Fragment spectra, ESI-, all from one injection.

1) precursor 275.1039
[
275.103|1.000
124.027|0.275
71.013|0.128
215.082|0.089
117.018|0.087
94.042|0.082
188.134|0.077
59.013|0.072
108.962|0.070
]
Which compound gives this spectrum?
Ion formula probably C14H15N2O4-. This scan alone may not settle the call. It comes off at 63 s. Collision energy 57.
Annotated peaks: m/z 59.013 C2H3O2-; m/z 71.013 C3H3O2-; m/z 117.018 C4H5O4-; m/z 215.082 C12H11N2O2- (loss of C2H4O2); m/z 275.103 C14H15N2O4- precursor

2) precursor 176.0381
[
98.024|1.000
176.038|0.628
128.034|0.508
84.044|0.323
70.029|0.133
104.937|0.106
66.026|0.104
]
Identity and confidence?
Likely N-formyl-l-methionine, CSCCC(NC=O)C(=O)O (C6H11NO3S, [M-H]-). Likely class: Carboxylic acids and derivatives. It comes off at 63 s. Collision energy 57.
Annotated peaks: m/z 70.029 C3H4NO-; m/z 84.044 C4H6NO- (loss of C2H4O2S); m/z 98.024 C4H4NO2- (loss of C2H6OS); m/z 128.034 C5H6NO3- (loss of CH4S); m/z 176.038 C6H10NO3S- precursor
Candidates for C6H11NO3S [M-H]-, with the chance of each: N-formyl-l-methionine, CSCCC(NC=O)C(=O)O 73%; something else 27%

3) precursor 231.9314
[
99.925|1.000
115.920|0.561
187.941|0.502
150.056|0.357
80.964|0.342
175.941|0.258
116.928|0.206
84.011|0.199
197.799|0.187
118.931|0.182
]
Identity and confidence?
Reads as inorganic or metal-containing ion. It comes off at 64 s. Collision energy 57.

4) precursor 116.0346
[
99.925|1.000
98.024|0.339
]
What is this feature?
The ion is C4H6NO3-. The spectrum may be mixed. It comes off at 64 s. Collision energy 57.

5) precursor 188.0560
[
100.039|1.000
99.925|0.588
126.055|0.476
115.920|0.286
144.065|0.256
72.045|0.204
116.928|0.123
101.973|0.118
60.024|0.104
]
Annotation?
Neutral losses: CO2 to 144.065. No confident formula. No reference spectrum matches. It comes off at 66 s. Collision energy 57.

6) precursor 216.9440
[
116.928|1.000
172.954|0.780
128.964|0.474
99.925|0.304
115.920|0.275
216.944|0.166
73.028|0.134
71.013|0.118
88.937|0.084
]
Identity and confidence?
Reads as inorganic or metal-containing ion. It comes off at 66 s. Collision energy 57.

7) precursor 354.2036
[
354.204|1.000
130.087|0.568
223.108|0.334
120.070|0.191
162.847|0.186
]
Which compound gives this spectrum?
Ion formula probably C17H28N3O5-. This scan alone may not settle the call. It comes off at 67 s. Collision energy 57.
Annotated peaks: m/z 130.087 C6H12NO2-; m/z 223.108 C11H15N2O3-; m/z 354.204 C17H28N3O5- precursor

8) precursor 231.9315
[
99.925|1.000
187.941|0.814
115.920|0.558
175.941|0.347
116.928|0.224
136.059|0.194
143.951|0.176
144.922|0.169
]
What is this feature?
Reads as inorganic or metal-containing ion. It comes off at 68 s. Collision energy 57.

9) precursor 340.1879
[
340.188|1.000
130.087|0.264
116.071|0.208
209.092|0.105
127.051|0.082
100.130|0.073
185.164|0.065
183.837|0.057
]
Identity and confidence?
The ion is C16H26N3O5-. This scan alone may not settle the call. It comes off at 68 s. Collision energy 57.
Annotated peaks: m/z 116.071 C5H10NO2-; m/z 127.051 C5H7N2O2-; m/z 130.087 C6H12NO2-; m/z 185.164 C10H21N2O-; m/z 209.092 C10H13N2O3-; m/z 340.188 C16H26N3O5- precursor

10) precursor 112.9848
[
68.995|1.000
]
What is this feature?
Likely Trifluoroacetic acid, O=C(O)C(F)(F)F (C2HF3O2, [M-H]-). This scan alone may not settle the call. It comes off at 69 s. Collision energy 57.
Annotated peaks: m/z 68.995 CF3- (loss of CO2)
Candidates for C2HF3O2 [M-H]-, with the chance of each: Trifluoroacetic acid, O=C(O)C(F)(F)F 76%; something else 24%

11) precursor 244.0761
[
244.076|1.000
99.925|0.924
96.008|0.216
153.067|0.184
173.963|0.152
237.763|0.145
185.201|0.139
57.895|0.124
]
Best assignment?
Ion formula probably C9H14N3O3S-. This scan alone may not settle the call. Some main peaks are unassigned, so the spectrum may be mixed. It comes off at 70 s. Collision energy 57.

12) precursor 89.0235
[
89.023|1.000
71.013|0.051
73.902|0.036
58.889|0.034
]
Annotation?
Ion formula probably C3H5O3-. It comes off at 71 s. Collision energy 57.

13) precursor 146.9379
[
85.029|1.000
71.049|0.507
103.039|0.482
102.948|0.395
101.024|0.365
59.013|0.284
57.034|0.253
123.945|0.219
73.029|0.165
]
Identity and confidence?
Neutral losses: CO2 to 102.948. No confident formula. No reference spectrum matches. The spectrum may be mixed. It comes off at 71 s. Collision energy 57.

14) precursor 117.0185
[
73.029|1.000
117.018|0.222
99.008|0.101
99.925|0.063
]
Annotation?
Likely Succinic acid, O=C(O)CCC(=O)O (C4H6O4, [M-H]-). It comes off at 71 s. Collision energy 57.
Annotated peaks: m/z 73.029 C3H5O2- (loss of CO2); m/z 99.008 C4H3O3- (loss of H2O); m/z 117.018 C4H5O4- precursor
Candidates for C4H6O4 [M-H]-, with the chance of each: Succinic acid, O=C(O)CCC(=O)O 72%; something else 28%

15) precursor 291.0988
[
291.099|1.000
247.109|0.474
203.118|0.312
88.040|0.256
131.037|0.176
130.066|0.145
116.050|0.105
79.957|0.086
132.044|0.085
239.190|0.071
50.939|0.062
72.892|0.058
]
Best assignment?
Ion formula probably C14H15N2O5-. It comes off at 72 s. Collision energy 57.
Annotated peaks: m/z 88.040 C3H6NO2-; m/z 116.050 C8H6N-; m/z 130.066 C9H8N-; m/z 132.044 C8H6NO-; m/z 203.118 C12H15N2O- (loss of C2O4); m/z 247.109 C13H15N2O3- (loss of CO2); m/z 291.099 C14H15N2O5- precursor

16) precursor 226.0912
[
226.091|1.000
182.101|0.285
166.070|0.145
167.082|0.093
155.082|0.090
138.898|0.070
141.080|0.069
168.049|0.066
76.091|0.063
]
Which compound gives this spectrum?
Ion formula probably C7H16NO7-. This scan alone may not settle the call. It comes off at 72 s. Collision energy 57.
Annotated peaks: m/z 166.070 C5H12NO5- (loss of C2H4O2); m/z 168.049 C4H10NO6- (loss of C3H6O); m/z 182.101 C6H16NO5- (loss of CO2); m/z 226.091 C7H16NO7- precursor

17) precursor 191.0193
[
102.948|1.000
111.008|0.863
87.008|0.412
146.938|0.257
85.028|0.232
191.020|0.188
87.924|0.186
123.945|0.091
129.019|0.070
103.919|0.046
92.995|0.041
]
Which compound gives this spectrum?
Likely Citric acid, O=C(O)CC(O)(CC(=O)O)C(=O)O (C6H8O7, [M-H]-). Likely class: Carboxylic acids and derivatives. It comes off at 73 s. Collision energy 57.
Annotated peaks: m/z 85.028 C4H5O2-; m/z 87.008 C3H3O3-; m/z 111.008 C5H3O3- (loss of CH4O4); m/z 129.019 C5H5O4- (loss of CH2O3); m/z 191.020 C6H7O7- precursor
Candidates for C6H8O7 [M-H]-, with the chance of each: Citric acid, O=C(O)CC(O)(CC(=O)O)C(=O)O 87%; something else 13%

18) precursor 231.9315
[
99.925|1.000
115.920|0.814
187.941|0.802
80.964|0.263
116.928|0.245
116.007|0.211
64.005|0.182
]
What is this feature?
Reads as inorganic or metal-containing ion. It comes off at 73 s. Collision energy 57.

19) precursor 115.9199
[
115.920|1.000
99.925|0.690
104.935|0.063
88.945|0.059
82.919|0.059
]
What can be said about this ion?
Reads as inorganic or metal-containing ion. It comes off at 73 s. Collision energy 57.

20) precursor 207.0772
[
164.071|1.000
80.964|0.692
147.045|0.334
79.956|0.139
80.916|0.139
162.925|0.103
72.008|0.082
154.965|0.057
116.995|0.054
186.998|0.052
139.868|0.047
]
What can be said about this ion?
Likely N-carbamoylphenylalanine, NC(=O)NC(Cc1ccccc1)C(=O)O (C10H12N2O3, [M-H]-). Likely class: Carboxylic acids and derivatives. It comes off at 73 s. Collision energy 57.
Annotated peaks: m/z 72.008 C2H2NO2-; m/z 147.045 C9H7O2- (loss of CH4N2O); m/z 164.071 C9H10NO2- (loss of HNCO)
Candidates for C10H12N2O3 [M-H]-, with the chance of each: N-carbamoylphenylalanine, NC(=O)NC(Cc1ccccc1)C(=O)O 76%; something else 24%

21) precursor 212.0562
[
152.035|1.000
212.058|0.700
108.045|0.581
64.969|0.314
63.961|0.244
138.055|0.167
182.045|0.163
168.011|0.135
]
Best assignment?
Neutral losses: CH2O to 182.045, C2H4O2 to 152.035, C2H2O3 to 138.055. No confident formula. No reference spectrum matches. It comes off at 74 s. Collision energy 57.

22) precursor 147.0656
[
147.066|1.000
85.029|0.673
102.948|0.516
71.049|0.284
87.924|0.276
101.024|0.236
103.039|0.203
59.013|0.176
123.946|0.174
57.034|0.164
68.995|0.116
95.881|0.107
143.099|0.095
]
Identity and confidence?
Ion formula probably C6H11O4-. It comes off at 74 s. Collision energy 57.
Annotated peaks: m/z 57.034 C3H5O- (loss of C3H6O3); m/z 59.013 C2H3O2- (loss of C4H8O2); m/z 71.049 C4H7O- (loss of C2H4O3); m/z 85.029 C4H5O2- (loss of C2H6O2); m/z 101.024 C4H5O3- (loss of C2H6O); m/z 103.039 C4H7O3- (loss of C2H4O); m/z 147.066 C6H11O4- precursor

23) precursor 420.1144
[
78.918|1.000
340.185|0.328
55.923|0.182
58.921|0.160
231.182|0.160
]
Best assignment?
Ion formula probably C17H23BrN7O-. This scan alone may not settle the call. It comes off at 75 s. Collision energy 57.
Annotated peaks: m/z 78.918 Br-; m/z 340.185 C17H22N7O- (loss of HBr)

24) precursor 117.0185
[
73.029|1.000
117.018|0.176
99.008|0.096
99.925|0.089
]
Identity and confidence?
Likely Succinic acid, O=C(O)CCC(=O)O (C4H6O4, [M-H]-). It comes off at 76 s. Collision energy 57.
Annotated peaks: m/z 73.029 C3H5O2- (loss of CO2); m/z 99.008 C4H3O3- (loss of H2O); m/z 117.018 C4H5O4- precursor
Candidates for C4H6O4 [M-H]-, with the chance of each: Succinic acid, O=C(O)CCC(=O)O 75%; something else 25%

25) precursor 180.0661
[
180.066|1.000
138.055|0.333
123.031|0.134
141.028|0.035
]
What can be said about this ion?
Ion C9H10NO3-, likely [M-H]- of C9H11NO3; structure open. It comes off at 76 s. Collision energy 57.
Annotated peaks: m/z 138.055 C7H8NO2- (loss of C2H2O); m/z 180.066 C9H10NO3- precursor
Candidates for C9H11NO3 [M-H]-, with the chance of each: N-(2,6-dihydroxy-4-methylphenyl)acetamide, CC(=O)Nc1c(O)cc(C)cc1O 6%; N-(2-hydroxy-4-methoxyphenyl)acetamide, COc1ccc(NC(C)=O)c(O)c1 5%; CC(=O)Nc1cc(O)c(O)cc1C (in silico) 3%; something else 86%

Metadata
Acquired on: Thermo Q Exactive HF hybrid Orbitrap
Preparation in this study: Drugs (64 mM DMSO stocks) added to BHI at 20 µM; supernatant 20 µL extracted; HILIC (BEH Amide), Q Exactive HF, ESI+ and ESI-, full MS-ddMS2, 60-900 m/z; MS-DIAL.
Material: bacterial growth medium
Medium: Brain Heart Infusion
Dose: 20 µM
Treatment: Moxonidinehydrochloride
Run type: medium control
Data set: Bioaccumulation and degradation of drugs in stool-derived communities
